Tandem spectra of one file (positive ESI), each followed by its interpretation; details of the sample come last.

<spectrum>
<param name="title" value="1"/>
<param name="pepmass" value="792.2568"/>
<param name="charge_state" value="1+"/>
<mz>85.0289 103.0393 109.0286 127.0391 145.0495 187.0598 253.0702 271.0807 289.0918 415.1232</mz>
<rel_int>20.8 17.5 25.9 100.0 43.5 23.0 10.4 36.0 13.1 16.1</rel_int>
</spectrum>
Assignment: Tentative composition C33H46NO21+. Confidence 0.69. Retention 4.1 min.
Structure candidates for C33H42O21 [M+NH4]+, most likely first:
- OCC1OC(OC2=Cc3c(cc(O)cc3OC3OC(CO)C(O)C(O)C3O)OC2c2ccc(O)c(OC3OC(CO)C(O)C(O)C3O)c2)C(O)C(O)C1O (0.10)
- OCC1OC(OCC2OC(OC3=Cc4c(cc(O)cc4OC4OC(CO)C(O)C(O)C4O)OC3c3ccc(O)c(O)c3)C(O)C(O)C2O)C(O)C(O)C1O (0.05)
- not listed (0.85)
Peak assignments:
- 85.0289 = C4H5O2+
- 103.0393 = C4H7O3+
- 109.0286 = C6H5O2+
- 145.0495 = C6H9O4+
- 187.0598 = C8H11O5+
- 253.0702 = C12H13O6+
- 271.0807 = C12H15O7+
- 289.0918 = C12H17O8+
- 415.1232 = C18H23O11+

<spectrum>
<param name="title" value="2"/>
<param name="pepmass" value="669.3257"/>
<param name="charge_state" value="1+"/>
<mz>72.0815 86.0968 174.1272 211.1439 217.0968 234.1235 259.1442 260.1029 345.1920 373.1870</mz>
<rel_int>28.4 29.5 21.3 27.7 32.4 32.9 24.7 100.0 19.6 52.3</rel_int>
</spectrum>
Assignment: Fragments with one fitting formula: 174.1272 C12H16N+, 86.0968 C5H12N+, 72.0815 C4H10N+. Often a marker: 86.0968 (leucine or isoleucine immonium); isomers are possible. Retention 4.2 min.

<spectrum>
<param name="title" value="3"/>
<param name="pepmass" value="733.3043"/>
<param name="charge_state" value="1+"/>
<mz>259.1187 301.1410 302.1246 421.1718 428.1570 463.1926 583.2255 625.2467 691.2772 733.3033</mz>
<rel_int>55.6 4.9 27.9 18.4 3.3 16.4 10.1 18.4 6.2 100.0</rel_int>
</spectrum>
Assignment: Tentative composition C32H49N2O17+. Another ion of the same compound would help confirm this. Confidence 0.51. Retention 4.2 min.
Peak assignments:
- 259.1187 = C12H19O6+
- 301.1410 = C13H21N2O6+
- 302.1246 = C13H20NO7+
- 421.1718 = C18H29O11+
- 428.1570 = C19H26NO10+
- 463.1926 = C19H31N2O11+
- 583.2255 = C24H39O16+
- 625.2467 = C25H41N2O16+
- 733.3033 = C32H49N2O17+ (precursor)

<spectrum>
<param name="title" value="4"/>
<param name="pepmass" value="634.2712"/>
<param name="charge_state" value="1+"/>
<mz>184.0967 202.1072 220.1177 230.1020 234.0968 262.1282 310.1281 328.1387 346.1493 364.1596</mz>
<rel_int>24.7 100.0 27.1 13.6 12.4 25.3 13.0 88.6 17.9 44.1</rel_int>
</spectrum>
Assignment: Ranked ion formulas (unconfirmed): C28H44NO15+ 0.88. Under C28H44NO15+: main product ions: 364.1596 C15H26NO9+, 346.1493 C15H24NO8+, 328.1387 C15H22NO7+, 310.1281 C15H20NO6+, 262.1282 C11H20NO6+, 234.0968 C9H16NO6+, 230.1020 C10H16NO5+, 220.1177 C9H18NO5+, 202.1072 C9H16NO4+, 184.0967 C9H14NO3+. Retention 4.2 min.

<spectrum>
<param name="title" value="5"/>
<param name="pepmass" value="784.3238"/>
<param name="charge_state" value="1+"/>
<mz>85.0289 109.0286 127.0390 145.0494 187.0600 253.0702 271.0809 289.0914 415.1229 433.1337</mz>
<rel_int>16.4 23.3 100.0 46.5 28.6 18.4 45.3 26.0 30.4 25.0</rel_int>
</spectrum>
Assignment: Tentative composition C33H54NO20+. Confidence 0.51. Retention 4.2 min.
Peak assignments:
- 85.0289 = C4H5O2+
- 109.0286 = C6H5O2+
- 145.0494 = C6H9O4+
- 187.0600 = C8H11O5+
- 253.0702 = C12H13O6+
- 271.0809 = C12H15O7+
- 289.0914 = C12H17O8+
- 415.1229 = C18H23O11+
- 433.1337 = C18H25O12+

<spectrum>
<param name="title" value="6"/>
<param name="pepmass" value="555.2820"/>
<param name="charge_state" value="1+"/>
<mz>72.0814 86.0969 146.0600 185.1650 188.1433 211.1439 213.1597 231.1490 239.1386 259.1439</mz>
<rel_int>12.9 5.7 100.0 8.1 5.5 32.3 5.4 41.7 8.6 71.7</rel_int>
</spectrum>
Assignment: Fragments with one fitting formula: 86.0969 C5H12N+, 72.0814 C4H10N+. Retention 4.2 min.

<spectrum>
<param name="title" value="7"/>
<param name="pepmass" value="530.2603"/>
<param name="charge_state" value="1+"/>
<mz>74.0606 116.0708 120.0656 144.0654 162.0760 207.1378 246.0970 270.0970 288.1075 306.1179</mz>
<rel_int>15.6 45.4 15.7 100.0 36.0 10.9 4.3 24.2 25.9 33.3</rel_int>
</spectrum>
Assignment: Ranked ion formulas (unconfirmed): C25H40NO11+ 0.82. Under C25H40NO11+: fragment formulas: 306.1179 C12H20NO8+, 288.1075 C12H18NO7+, 270.0970 C12H16NO6+, 246.0970 C10H16NO6+, 207.1378 C13H19O2+, 162.0760 C6H12NO4+. Retention 4.2 min.

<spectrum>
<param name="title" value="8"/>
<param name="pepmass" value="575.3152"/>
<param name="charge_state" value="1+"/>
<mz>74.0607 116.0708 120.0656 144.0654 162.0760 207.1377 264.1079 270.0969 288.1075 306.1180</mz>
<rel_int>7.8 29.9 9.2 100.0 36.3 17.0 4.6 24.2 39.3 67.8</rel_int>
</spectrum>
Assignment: Fragments with one fitting formula: 144.0654 C6H10NO3+, 120.0656 C4H10NO3+, 116.0708 C5H10NO2+, 74.0607 C3H8NO+. Retention 4.2 min.

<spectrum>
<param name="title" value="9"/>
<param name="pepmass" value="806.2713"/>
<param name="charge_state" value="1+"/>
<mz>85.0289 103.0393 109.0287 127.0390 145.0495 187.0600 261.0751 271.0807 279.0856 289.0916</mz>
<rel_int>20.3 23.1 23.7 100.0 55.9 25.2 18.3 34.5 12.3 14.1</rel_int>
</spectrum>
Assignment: Tentative composition C34H48NO21+. Confidence 0.83. Retention 4.3 min.
Peak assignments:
- 85.0289 = C4H5O2+
- 103.0393 = C4H7O3+
- 109.0287 = C6H5O2+
- 145.0495 = C6H9O4+
- 187.0600 = C8H11O5+
- 261.0751 = C14H13O5+
- 271.0807 = C12H15O7+
- 279.0856 = C14H15O6+
- 289.0916 = C12H17O8+

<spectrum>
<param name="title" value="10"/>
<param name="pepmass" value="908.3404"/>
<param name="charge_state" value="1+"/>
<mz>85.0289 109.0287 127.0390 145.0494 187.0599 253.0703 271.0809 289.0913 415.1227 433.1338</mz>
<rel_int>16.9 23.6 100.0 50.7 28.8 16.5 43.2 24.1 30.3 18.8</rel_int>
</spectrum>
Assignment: Likely formula C39H54O23 ([M+NH4]+, ion C39H58NO23+). Confidence 0.83. Retention 4.3 min.
Peak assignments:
- 85.0289 = C4H5O2+
- 109.0287 = C6H5O2+
- 145.0494 = C6H9O4+
- 187.0599 = C8H11O5+
- 253.0703 = C12H13O6+
- 271.0809 = C12H15O7+
- 289.0913 = C12H17O8+
- 415.1227 = C18H23O11+
- 433.1338 = C18H25O12+

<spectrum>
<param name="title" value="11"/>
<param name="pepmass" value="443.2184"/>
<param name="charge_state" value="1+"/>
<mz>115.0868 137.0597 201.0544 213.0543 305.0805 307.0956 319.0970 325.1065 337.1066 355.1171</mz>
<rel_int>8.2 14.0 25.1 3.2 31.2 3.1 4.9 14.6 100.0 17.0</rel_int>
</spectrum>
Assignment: Tentative composition C24H31N2O6+. Some main peaks are unassigned, so the spectrum may be mixed. Retention 4.3 min.

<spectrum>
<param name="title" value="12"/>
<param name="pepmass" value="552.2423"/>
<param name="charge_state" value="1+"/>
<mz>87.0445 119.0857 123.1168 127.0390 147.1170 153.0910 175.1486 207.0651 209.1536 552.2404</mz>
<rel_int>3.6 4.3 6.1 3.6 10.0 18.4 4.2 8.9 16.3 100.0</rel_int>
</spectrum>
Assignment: Fragments with one fitting formula: 147.1170 C11H15+, 123.1168 C9H15+, 119.0857 C9H11+, 87.0445 C4H7O2+. Ranked ion formulas (unconfirmed): C25H39NNaO11+ 0.31. Retention 4.3 min.

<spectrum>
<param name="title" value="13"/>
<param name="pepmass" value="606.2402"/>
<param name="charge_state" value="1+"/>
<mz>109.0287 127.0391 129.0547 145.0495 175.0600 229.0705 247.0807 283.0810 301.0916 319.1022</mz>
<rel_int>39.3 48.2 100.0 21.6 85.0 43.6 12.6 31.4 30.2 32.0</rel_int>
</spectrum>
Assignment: Tentative composition C26H40NO15+. This scan alone may not settle the call. Confidence 0.70. Retention 4.3 min.
Peak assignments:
- 109.0287 = C6H5O2+
- 129.0547 = C6H9O3+
- 145.0495 = C6H9O4+
- 175.0600 = C7H11O5+
- 229.0705 = C10H13O6+
- 247.0807 = C10H15O7+
- 283.0810 = C13H15O7+
- 301.0916 = C13H17O8+
- 319.1022 = C13H19O9+

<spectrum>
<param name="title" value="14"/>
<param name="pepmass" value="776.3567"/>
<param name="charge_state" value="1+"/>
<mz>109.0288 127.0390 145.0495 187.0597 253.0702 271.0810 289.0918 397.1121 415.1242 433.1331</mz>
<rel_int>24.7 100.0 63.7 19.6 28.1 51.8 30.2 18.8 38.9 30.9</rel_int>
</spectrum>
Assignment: Fragments with one fitting formula: 109.0288 C6H5O2+. Retention 4.3 min.

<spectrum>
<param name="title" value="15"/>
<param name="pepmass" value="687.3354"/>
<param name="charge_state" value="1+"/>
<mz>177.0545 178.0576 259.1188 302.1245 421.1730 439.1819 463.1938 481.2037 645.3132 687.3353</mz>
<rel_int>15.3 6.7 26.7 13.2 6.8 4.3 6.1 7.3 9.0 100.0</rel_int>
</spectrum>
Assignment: Unknown. Retention 4.4 min.

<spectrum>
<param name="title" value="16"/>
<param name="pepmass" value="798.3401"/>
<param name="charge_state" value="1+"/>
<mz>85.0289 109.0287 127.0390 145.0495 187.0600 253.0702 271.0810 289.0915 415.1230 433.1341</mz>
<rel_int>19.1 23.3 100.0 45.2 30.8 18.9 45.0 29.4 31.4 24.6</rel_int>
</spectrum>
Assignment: Fragments with one fitting formula: 109.0287 C6H5O2+, 85.0289 C4H5O2+. Retention 4.4 min.

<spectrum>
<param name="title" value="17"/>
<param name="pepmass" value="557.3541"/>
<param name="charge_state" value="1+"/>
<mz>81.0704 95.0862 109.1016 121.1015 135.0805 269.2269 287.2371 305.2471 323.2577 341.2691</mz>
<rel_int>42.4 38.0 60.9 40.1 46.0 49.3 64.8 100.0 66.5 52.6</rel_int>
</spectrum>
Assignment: Fragments with one fitting formula: 121.1015 C9H13+, 109.1016 C8H13+, 95.0862 C7H11+, 81.0704 C6H9+. Ranked ion formulas (unconfirmed): C27H49N4O8+ 0.08. Retention 4.4 min.

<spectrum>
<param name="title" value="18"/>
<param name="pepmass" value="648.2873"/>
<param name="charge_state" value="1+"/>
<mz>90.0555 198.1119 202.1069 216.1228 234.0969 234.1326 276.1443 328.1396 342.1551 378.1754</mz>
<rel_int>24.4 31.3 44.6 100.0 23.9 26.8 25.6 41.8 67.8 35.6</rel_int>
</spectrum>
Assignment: The ion is C29H46NO15+. This scan alone may not settle the call. Confidence 0.94. Retention 4.5 min.
Peak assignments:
- 198.1119 = C10H16NO3+
- 202.1069 = C9H16NO4+
- 216.1228 = C10H18NO4+
- 234.0969 = C9H16NO6+
- 276.1443 = C12H22NO6+
- 328.1396 = C15H22NO7+
- 342.1551 = C16H24NO7+
- 378.1754 = C16H28NO9+

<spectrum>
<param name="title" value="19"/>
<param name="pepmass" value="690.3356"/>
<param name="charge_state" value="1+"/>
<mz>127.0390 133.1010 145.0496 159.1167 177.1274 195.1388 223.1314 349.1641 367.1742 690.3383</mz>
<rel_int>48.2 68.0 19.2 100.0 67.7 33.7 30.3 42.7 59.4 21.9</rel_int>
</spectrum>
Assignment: Fragments with one fitting formula: 159.1167 C12H15+, 133.1010 C10H13+. Retention 4.5 min.

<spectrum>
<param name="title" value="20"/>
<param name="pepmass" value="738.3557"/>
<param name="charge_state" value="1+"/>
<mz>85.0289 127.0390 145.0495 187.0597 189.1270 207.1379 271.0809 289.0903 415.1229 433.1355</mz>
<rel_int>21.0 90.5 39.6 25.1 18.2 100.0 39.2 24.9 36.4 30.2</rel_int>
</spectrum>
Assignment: Ranked ion formulas (unconfirmed): C33H56NO17+ 0.88. Top candidate: [M+NH4]+ of C33H52O17. Under C33H56NO17+: main product ions: 433.1355 C18H25O12+, 415.1229 C18H23O11+, 271.0809 C12H15O7+, 207.1379 C13H19O2+, 189.1270 C13H17O+, 187.0597 C8H11O5+, 145.0495 C6H9O4+, 85.0289 C4H5O2+. Retention 4.5 min.

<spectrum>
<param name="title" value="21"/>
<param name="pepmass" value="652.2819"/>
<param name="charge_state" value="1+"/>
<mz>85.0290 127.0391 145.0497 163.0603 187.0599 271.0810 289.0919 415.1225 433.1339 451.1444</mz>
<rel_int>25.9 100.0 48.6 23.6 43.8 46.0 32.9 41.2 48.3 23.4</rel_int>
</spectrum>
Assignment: Likely formula C28H42O16 ([M+NH4]+, ion C28H46NO16+). Confidence 0.83. Retention 4.5 min.
Peak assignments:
- 85.0290 = C4H5O2+
- 145.0497 = C6H9O4+
- 163.0603 = C6H11O5+
- 187.0599 = C8H11O5+
- 271.0810 = C12H15O7+
- 289.0919 = C12H17O8+
- 415.1225 = C18H23O11+
- 433.1339 = C18H25O12+
- 451.1444 = C18H27O13+

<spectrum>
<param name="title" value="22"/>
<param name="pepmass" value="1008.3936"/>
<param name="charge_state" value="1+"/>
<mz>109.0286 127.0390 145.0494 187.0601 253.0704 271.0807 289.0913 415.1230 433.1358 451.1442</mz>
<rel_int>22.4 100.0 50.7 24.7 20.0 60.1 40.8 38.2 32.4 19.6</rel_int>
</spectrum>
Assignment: Fragments with one fitting formula: 109.0286 C6H5O2+. Retention 4.6 min.

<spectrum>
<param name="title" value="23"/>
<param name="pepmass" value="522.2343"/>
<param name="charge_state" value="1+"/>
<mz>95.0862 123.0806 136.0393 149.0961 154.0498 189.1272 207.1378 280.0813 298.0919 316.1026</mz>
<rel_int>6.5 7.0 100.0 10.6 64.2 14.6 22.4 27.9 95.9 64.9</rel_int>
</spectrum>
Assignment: Tentative composition C26H36NO10+. Confidence 0.78. Retention 4.7 min.
Peak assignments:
- 95.0862 = C7H11+
- 123.0806 = C8H11O+
- 136.0393 = C7H6NO2+
- 149.0961 = C10H13O+
- 154.0498 = C7H8NO3+
- 189.1272 = C13H17O+
- 207.1378 = C13H19O2+
- 280.0813 = C13H14NO6+
- 298.0919 = C13H16NO7+
- 316.1026 = C13H18NO8+

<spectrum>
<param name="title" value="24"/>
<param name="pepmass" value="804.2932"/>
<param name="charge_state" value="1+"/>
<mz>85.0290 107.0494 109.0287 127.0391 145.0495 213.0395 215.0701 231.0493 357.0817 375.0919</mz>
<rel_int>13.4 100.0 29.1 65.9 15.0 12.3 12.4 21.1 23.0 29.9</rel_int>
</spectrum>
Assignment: Likely formula C35H46O20 ([M+NH4]+, ion C35H50NO20+). Confidence 0.79. Retention 4.7 min.
Peak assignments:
- 85.0290 = C4H5O2+
- 107.0494 = C7H7O+
- 109.0287 = C6H5O2+
- 145.0495 = C6H9O4+
- 213.0395 = C9H9O6+
- 215.0701 = C13H11O3+
- 231.0493 = C9H11O7+
- 357.0817 = C15H17O10+
- 375.0919 = C15H19O11+

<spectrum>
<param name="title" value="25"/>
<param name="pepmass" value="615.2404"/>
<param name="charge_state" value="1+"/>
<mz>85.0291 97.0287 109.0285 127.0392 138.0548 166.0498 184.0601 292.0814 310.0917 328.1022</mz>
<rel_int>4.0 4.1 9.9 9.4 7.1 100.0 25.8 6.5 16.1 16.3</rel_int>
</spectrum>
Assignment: Tentative composition C27H44KO13+. Another ion of the same compound would help confirm this. Some main peaks are unassigned, so the spectrum may be mixed. Retention 4.7 min.

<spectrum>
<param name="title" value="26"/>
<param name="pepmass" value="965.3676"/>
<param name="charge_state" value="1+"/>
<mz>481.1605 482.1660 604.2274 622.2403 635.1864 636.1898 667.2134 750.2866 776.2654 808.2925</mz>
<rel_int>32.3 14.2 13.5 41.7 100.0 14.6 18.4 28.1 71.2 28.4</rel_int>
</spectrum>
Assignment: Tentative composition C50H58N2NaO16+. Another ion of the same compound would help confirm this. Confidence 0.59. Retention 4.8 min.
Peak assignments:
- 622.2403 = C35H37NNaO8+

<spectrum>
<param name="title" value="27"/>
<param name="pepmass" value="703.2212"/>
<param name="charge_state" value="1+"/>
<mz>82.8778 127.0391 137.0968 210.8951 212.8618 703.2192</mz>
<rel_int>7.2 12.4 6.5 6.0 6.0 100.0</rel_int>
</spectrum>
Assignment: Tentative composition C32H40NaO16+. Retention 4.8 min.

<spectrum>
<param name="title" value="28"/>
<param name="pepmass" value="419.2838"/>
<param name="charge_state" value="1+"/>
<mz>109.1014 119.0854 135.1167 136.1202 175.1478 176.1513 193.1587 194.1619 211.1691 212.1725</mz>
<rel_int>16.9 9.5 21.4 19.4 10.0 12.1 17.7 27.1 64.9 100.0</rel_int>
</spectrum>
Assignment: Tentative composition C21H40NO7+. The selected precursor is its M+1 isotope peak. Retention 4.8 min.

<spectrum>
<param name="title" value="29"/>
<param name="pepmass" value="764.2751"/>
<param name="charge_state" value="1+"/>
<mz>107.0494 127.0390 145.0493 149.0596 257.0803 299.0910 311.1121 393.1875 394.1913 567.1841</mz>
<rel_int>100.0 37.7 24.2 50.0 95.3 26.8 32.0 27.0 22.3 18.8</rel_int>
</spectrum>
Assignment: Tentative composition C36H46NO17+. Confidence 0.60. Retention 4.8 min.
Peak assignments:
- 107.0494 = C7H7O+
- 145.0493 = C6H9O4+
- 149.0596 = C9H9O2+
- 257.0803 = C15H13O4+
- 299.0910 = C17H15O5+
- 311.1121 = C15H19O7+
- 393.1875 = C28H25O2+
- 394.1913 = C28H26O2+•
- 567.1841 = C30H31O11+

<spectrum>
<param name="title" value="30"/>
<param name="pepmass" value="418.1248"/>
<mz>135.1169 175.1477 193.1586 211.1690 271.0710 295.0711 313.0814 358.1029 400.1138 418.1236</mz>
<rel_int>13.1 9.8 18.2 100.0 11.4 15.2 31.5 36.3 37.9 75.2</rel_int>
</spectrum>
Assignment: Precursor loses H2O to 400.1138, C2H4O2 to 358.1029. Fragments with one fitting formula: 135.1169 C10H15+. Ranked ion formulas (unconfirmed): C15H26NNaO9P+ 0.14. Retention 4.8 min.

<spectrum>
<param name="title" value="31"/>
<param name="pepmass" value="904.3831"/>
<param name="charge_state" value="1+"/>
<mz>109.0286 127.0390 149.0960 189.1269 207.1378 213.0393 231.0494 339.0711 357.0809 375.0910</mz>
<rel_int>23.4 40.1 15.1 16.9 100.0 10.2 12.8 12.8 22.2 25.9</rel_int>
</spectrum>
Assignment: Fragments with one fitting formula: 109.0286 C6H5O2+. Retention 4.8 min.

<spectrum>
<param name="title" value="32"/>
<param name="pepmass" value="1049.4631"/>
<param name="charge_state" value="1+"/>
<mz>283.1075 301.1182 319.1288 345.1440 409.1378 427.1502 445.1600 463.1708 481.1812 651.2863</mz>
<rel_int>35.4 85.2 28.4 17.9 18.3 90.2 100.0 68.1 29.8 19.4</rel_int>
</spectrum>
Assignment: Tentative composition C52H73O22+. Another ion of the same compound would help confirm this. Confidence 0.73. Retention 4.9 min.
Peak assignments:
- 427.1502 = C34H19+
- 445.1600 = C34H21O+
- 463.1708 = C34H23O2+
- 481.1812 = C34H25O3+
- 651.2863 = C29H47O16+

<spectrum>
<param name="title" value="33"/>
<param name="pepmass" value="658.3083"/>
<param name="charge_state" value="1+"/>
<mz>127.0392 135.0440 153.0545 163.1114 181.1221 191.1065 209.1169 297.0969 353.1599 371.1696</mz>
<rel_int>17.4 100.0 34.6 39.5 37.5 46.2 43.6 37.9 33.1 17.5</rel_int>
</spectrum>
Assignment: Ranked ion formulas (unconfirmed): C31H48NO14+ 0.68. Top candidate: [M+NH4]+ of C31H44O14. Under C31H48NO14+: peaks explained: 371.1696 C18H27O8+, 353.1599 C18H25O7+, 297.0969 C14H17O7+, 209.1169 C12H17O3+, 191.1065 C12H15O2+, 181.1221 C11H17O2+, 163.1114 C11H15O+, 153.0545 C8H9O3+, 135.0440 C8H7O2+. Retention 4.9 min.

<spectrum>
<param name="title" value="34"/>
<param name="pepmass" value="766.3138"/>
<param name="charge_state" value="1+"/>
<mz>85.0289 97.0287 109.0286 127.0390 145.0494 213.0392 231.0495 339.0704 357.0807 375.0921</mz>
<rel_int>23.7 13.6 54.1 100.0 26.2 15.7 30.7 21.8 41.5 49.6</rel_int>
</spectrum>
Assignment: Tentative composition C33H52NO19+. Confidence 0.67. Retention 4.9 min.
Peak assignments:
- 85.0289 = C4H5O2+
- 97.0287 = C5H5O2+
- 109.0286 = C6H5O2+
- 145.0494 = C6H9O4+
- 213.0392 = C9H9O6+
- 231.0495 = C9H11O7+
- 339.0704 = C15H15O9+
- 357.0807 = C15H17O10+
- 375.0921 = C15H19O11+

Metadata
Organism: Chamaedorea metallica
Instrument: Orbitrap Fusion
Setting: botanical garden, adult live plants
Material: leaf
Dataset: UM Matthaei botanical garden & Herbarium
